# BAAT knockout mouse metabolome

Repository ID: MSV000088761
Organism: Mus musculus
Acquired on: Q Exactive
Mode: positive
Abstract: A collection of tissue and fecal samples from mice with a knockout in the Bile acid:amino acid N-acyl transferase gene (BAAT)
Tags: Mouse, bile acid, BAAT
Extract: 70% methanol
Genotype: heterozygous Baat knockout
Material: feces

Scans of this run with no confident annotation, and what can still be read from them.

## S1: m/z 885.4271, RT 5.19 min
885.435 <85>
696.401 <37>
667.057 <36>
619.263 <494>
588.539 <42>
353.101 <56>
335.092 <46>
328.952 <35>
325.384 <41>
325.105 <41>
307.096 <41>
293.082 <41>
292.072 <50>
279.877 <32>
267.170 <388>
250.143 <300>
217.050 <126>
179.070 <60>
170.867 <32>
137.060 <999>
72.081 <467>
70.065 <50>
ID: Small ions: 72.081 C4H10N+, 70.065 C4H8N+.

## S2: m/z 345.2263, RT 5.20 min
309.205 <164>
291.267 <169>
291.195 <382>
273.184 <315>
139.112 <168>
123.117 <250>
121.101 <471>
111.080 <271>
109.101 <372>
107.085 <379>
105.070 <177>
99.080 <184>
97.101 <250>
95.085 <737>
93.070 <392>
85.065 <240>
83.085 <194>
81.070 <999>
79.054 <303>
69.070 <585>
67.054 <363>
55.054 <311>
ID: Likely formula C18H32O6 ([M+H]+, ion C18H33O6+). Confidence 0.79.
Candidates for C18H32O6 [M+H]+, with the chance of each: delta14-9-PhytoF, CCC(O)C=CC(O)C1CC(O)C(CCCCCCCC(=O)O)O1, p=11%; delta14-10-PhytoF, CCC(O)C=CC1OC(C(O)CCCCCCCC(=O)O)CC1O, p=7%; FA 18:2+4O, CCC(O)C1CC(O)C(C=CC(O)CCCCCCCC(=O)O)O1, p=5%; delta10-13-PhytoF, CCC1OC(C(O)C=CC(O)CCCCCCCC(=O)O)CC1O, p=5%; none of these, p=72%
Peak assignments: 55.054 C4H7+; 67.054 C5H7+; 69.070 C5H9+; 79.054 C6H7+; 81.070 C6H9+; 83.085 C6H11+; 85.065 C5H9O+; 93.070 C7H9+; 95.085 C7H11+; 97.101 C7H13+; 99.080 C6H11O+; 105.070 C8H9+; 107.085 C8H11+; 109.101 C8H13+; 111.080 C7H11O+; 121.101 C9H13+; 123.117 C9H15+; 139.112 C9H15O+; 273.184 C18H25O2+ (loss of H8O4); 291.195 C18H27O3+ (loss of 3 H2O); 309.205 C18H29O4+ (loss of 2 H2O)

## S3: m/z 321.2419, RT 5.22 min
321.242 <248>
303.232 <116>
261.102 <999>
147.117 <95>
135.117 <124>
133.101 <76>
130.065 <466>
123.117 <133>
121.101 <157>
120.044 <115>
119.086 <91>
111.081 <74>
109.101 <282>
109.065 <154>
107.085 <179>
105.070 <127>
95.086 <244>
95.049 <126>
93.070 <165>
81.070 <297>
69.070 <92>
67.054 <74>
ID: Ion formula C20H33O3+; adduct and structure open. Confidence 1.00.
Peak assignments: 67.054 C5H7+; 69.070 C5H9+; 81.070 C6H9+; 93.070 C7H9+; 95.049 C6H7O+; 95.086 C7H11+; 105.070 C8H9+; 107.085 C8H11+; 109.065 C7H9O+; 109.101 C8H13+; 111.081 C7H11O+; 119.086 C9H11+; 121.101 C9H13+; 123.117 C9H15+; 133.101 C10H13+; 135.117 C10H15+; 147.117 C11H15+; 303.232 C20H31O2+ (loss of H2O); 321.242 C20H33O3+ precursor

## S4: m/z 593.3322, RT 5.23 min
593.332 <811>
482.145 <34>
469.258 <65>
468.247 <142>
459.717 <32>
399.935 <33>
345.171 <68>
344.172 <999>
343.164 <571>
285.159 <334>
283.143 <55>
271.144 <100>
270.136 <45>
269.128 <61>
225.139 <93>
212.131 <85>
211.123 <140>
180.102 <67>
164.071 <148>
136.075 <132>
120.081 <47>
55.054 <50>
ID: Likely formula C33H44N4O6 ([M+H]+, ion C33H45N4O6+). Class: Tetrapyrroles and derivatives. Confidence 0.74.
Candidates for C33H44N4O6 [M+H]+, with the chance of each: CCC1=C(C)C(CC2=NC(=Cc3[nH]c(CC4NC(=O)C(C)C4CC)c(C)c3CCC(=O)O)C(CCC(=O)O)=C2C)NC1=O (in silico), p=17%; none of these, p=83%
Peak assignments: 55.054 C4H7+; 120.081 C8H10N+; 136.075 C8H10NO+; 164.071 C9H10NO2+; 180.102 C10H14NO2+; 211.123 C14H15N2+; 225.139 C15H17N2+; 269.128 C16H17N2O2+; 271.144 C16H19N2O2+; 285.159 C17H21N2O2+; 343.164 C19H23N2O4+; 344.172 C19H24N2O4+•; 468.247 C26H34N3O5+; 469.258 C28H37O6+; 593.332 C33H45N4O6+ precursor

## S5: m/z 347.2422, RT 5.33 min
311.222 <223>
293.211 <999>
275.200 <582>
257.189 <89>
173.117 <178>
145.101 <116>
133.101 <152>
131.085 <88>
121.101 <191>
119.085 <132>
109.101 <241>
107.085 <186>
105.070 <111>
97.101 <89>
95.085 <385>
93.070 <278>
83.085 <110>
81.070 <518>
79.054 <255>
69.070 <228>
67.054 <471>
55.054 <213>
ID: Likely formula C18H34O6 ([M+H]+, ion C18H35O6+). Class: Fatty Acyls. Confidence 0.98.
Candidates for C18H34O6 [M+H]+, with the chance of each: Phloionic acid, O=C(O)CCCCCCCC(O)C(O)CCCCCCCC(=O)O, p=30%; none of these, p=70%
Peak assignments: 55.054 C4H7+; 67.054 C5H7+; 69.070 C5H9+; 79.054 C6H7+; 81.070 C6H9+; 83.085 C6H11+; 93.070 C7H9+; 95.085 C7H11+; 97.101 C7H13+; 105.070 C8H9+; 107.085 C8H11+; 109.101 C8H13+; 119.085 C9H11+; 121.101 C9H13+; 131.085 C10H11+; 133.101 C10H13+; 145.101 C11H13+; 173.117 C9H17O3+; 257.189 C18H25O+ (loss of H10O5); 275.200 C18H27O2+ (loss of H8O4); 293.211 C18H29O3+ (loss of 3 H2O); 311.222 C18H31O4+ (loss of 2 H2O)

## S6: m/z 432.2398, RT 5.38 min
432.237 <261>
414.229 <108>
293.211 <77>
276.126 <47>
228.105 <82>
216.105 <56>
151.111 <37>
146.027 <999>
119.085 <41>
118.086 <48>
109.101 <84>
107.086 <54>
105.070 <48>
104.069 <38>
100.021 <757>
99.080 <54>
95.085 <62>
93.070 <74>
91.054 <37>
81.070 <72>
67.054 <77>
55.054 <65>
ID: Ion formula probably C21H38NO6S+. This scan alone may not settle the call. Confidence 0.60.
Peak assignments: 55.054 C4H7+; 67.054 C5H7+; 81.070 C6H9+; 93.070 C7H9+; 95.085 C7H11+; 99.080 C6H11O+; 100.021 C4H6NS+; 105.070 C8H9+; 107.086 C8H11+; 109.101 C8H13+; 118.086 C5H12NO2+; 119.085 C9H11+; 146.027 C5H8NO2S+; 216.105 C10H18NO2S+; 228.105 C11H18NO2S+; 276.126 C12H22NO4S+; 293.211 C18H29O3+; 414.229 C21H36NO5S+ (loss of H2O); 432.237 C21H38NO6S+ precursor

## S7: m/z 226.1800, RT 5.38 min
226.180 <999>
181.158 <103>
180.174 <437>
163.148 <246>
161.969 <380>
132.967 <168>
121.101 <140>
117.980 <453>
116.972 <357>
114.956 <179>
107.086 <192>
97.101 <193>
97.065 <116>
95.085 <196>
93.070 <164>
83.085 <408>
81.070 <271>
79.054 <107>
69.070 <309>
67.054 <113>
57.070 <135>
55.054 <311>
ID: Ion formula probably C13H24NO2+. Confidence 0.81.
Candidates for C13H25NO3 [M+H-H2O]+, with the chance of each: 13-amino-13-oxotridecanoic acid, NC(=O)CCCCCCCCCCCC(=O)O (in silico), p=11%; none of these, p=89%
Peak assignments: 55.054 C4H7+; 57.070 C4H9+; 67.054 C5H7+; 69.070 C5H9+; 79.054 C6H7+; 81.070 C6H9+; 83.085 C6H11+; 93.070 C7H9+; 95.085 C7H11+; 97.065 C6H9O+; 97.101 C7H13+; 107.086 C8H11+; 121.101 C9H13+; 163.148 C12H19+ (loss of CH5NO2); 180.174 C12H22N+ (loss of CH2O2); 181.158 C12H21O+ (loss of CH3NO); 226.180 C13H24NO2+ precursor

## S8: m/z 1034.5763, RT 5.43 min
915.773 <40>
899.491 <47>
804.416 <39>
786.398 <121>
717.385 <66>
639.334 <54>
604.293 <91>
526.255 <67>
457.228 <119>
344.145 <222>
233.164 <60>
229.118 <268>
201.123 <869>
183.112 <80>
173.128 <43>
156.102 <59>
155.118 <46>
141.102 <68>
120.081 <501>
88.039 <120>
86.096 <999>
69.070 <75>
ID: Ion formula probably C49H80N9O15+. Confidence 0.59.
Peak assignments: 69.070 C5H9+; 86.096 C5H12N+; 88.039 C3H6NO2+; 120.081 C8H10N+; 141.102 C7H13N2O+; 155.118 C8H15N2O+; 156.102 C8H14NO2+; 173.128 C8H17N2O2+; 183.112 C9H15N2O2+; 201.123 C9H17N2O3+; 229.118 C10H17N2O4+

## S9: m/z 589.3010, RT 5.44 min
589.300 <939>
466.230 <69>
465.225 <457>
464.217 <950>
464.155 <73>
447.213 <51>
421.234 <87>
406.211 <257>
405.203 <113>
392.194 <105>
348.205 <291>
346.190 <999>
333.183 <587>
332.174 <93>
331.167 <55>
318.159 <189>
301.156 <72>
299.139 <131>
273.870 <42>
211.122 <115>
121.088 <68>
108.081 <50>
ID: Likely formula C33H40N4O6 ([M+H]+, ion C33H41N4O6+). Class: Tetrapyrroles and derivatives. Confidence 0.85.
Candidates for C33H40N4O6 [M+H]+, with the chance of each: CC=C1C(=CC2=NC(=Cc3[nH]c(CC4NC(=O)C(CC)=C4C)c(C)c3CCC(=O)O)C(CCC(=O)O)=C2C)NC(=O)C1C (in silico), p=10%; none of these, p=90%
Peak assignments: 108.081 C7H10N+; 211.122 C14H15N2+; 299.139 C17H19N2O3+; 318.159 C20H20N3O+; 333.183 C21H23N3O+•; 346.190 C22H24N3O+; 348.205 C22H26N3O+; 392.194 C20H28N2O6+•; 405.203 C21H29N2O6+; 406.211 C24H28N3O3+; 421.234 C22H33N2O6+; 464.217 C26H30N3O5+; 589.300 C33H41N4O6+ precursor

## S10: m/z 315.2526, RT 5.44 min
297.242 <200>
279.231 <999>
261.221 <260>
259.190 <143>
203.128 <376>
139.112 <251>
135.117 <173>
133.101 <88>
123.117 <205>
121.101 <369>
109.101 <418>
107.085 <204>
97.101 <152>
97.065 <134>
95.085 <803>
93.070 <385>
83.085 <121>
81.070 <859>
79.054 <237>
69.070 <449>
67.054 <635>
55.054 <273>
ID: Tentatively the lipid FA 18:1;O2 (C18H34O4, [M+H]+). Confidence 0.55.
Peak assignments: 55.054 C4H7+; 67.054 C5H7+; 69.070 C5H9+; 79.054 C6H7+; 81.070 C6H9+; 83.085 C6H11+; 93.070 C7H9+; 95.085 C7H11+; 97.065 C6H9O+; 97.101 C7H13+; 107.085 C8H11+; 109.101 C8H13+; 121.101 C9H13+; 123.117 C9H15+; 133.101 C10H13+; 135.117 C10H15+; 139.112 C9H15O+; 203.128 C10H19O4+; 259.190 C14H27O4+ (loss of C4H8); 261.221 C18H29O+ (loss of 3 H2O); 279.231 C18H31O2+ (loss of 2 H2O); 297.242 C18H33O3+ (loss of H2O)

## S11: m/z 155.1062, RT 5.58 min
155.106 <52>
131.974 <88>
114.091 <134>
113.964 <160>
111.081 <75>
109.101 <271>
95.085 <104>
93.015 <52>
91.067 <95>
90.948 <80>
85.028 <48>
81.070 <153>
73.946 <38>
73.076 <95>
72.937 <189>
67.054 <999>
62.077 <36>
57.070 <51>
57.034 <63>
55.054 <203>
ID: Likely formula C9H14O2 ([M+H]+, ion C9H15O2+). Confidence 0.88.
Peak assignments: 55.054 C4H7+; 57.034 C3H5O+ (loss of C6H10O); 57.070 C4H9+ (loss of C5H6O2); 67.054 C5H7+ (loss of C4H8O2); 81.070 C6H9+ (loss of C3H6O2); 85.028 C4H5O2+ (loss of C5H10); 95.085 C7H11+ (loss of C2H4O2); 109.101 C8H13+ (loss of CH2O2); 111.081 C7H11O+ (loss of C2H4O); 155.106 C9H15O2+ precursor

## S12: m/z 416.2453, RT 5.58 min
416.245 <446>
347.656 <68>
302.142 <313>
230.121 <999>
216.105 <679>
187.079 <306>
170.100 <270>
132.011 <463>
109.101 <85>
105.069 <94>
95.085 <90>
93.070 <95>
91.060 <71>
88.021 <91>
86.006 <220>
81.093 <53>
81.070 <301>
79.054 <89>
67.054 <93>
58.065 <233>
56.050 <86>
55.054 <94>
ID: Tentative formulas, best first: C21H38NO5S+ (score 0.67, explains 91%). If right, neutral C21H37NO5S, [M+H]+. Under C21H38NO5S+: main product ions: 302.142 C14H24NO4S+, 230.121 C11H20NO2S+, 216.105 C10H18NO2S+, 187.079 C9H15O2S+, 170.100 C9H16NS+, 132.011 C4H6NO2S+, 109.101 C8H13+, 105.069 C8H9+, 95.085 C7H11+, 93.070 C7H9+, 88.021 C3H6NS+, 86.006 C3H4NS+, 81.070 C6H9+, 79.054 C6H7+, 67.054 C5H7+, 58.065 C3H8N+, 56.050 C3H6N+, 55.054 C4H7+.

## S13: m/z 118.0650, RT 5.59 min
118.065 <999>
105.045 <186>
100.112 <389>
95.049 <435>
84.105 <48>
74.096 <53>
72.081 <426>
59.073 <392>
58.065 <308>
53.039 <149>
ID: Ion formula C8H8N+; adduct and structure open.

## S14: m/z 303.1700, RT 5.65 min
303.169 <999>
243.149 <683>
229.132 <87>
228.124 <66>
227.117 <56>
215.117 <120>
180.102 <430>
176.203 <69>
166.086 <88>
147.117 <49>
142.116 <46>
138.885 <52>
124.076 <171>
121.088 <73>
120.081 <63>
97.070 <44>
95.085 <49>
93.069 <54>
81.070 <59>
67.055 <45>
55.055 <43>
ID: [M+H]+ of C17H22N2O3; a weak lead is CCC1=C(C)C(=O)NC1=Cc1[nH]c(C)c(CCC(=O)O)c1C or something close to it. Confidence 0.51.
Candidates for C17H22N2O3 [M+H]+, with the chance of each: CCC1=C(C)C(=O)NC1=Cc1[nH]c(C)c(CCC(=O)O)c1C, p=36%; CCC1=C(CC)C(=Cc2[nH]cc(CCC(=O)O)c2C)NC1=O, p=3%; none of these, p=61%
Peak assignments: 55.055 C4H7+; 67.055 C5H7+; 81.070 C6H9+; 93.069 C7H9+; 95.085 C7H11+; 120.081 C8H10N+; 121.088 C8H11N+•; 124.076 C7H10NO+; 147.117 C11H15+; 166.086 C9H12NO2+; 180.102 C10H14NO2+; 215.117 C13H15N2O+ (loss of C4H8O2); 227.117 C14H15N2O+ (loss of C3H8O2); 243.149 C15H19N2O+ (loss of C2H4O2); 303.169 C17H23N2O3+ precursor

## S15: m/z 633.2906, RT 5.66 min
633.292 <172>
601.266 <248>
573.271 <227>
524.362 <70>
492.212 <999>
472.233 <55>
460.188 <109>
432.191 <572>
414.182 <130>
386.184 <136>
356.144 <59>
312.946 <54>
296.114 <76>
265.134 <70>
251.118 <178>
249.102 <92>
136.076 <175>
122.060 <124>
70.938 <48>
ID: Likely formula C34H40N4O8 ([M+H]+, ion C34H41N4O8+). Class: Tetrapyrroles and derivatives. Confidence 0.78.
Candidates for C34H40N4O8 [M+H]+, with the chance of each: C=CC1=C(C)C(CC2=NC(=C3c4[nH]c(CC5NC(=O)C(C)=C5CCO)c(C)c4C(=O)C3C(=O)OC)C(CCC(=O)O)C2C)NC1=O (in silico), p=15%; COC(=O)C1C(=O)c2c([nH]c(Cc3[nH]c(C=O)c(C)c3CCO)c2C)C1=C1N=C(CC2NC(=O)C(C)=C2C)C(C)C1CCC(=O)O (in silico), p=3%; none of these, p=82%
Peak assignments: 122.060 C7H8NO+; 136.076 C8H10NO+; 249.102 C16H13N2O+; 251.118 C16H15N2O+; 265.134 C17H17N2O+; 356.144 C15H22N3O7+; 386.184 C21H26N2O5+•; 414.182 C25H24N3O3+; 432.191 C25H26N3O4+; 472.233 C26H34NO7+; 492.212 C27H30N3O6+; 573.271 C32H37N4O6+ (loss of C2H4O2); 601.266 C33H37N4O7+ (loss of CH4O); 633.292 C34H41N4O8+ precursor
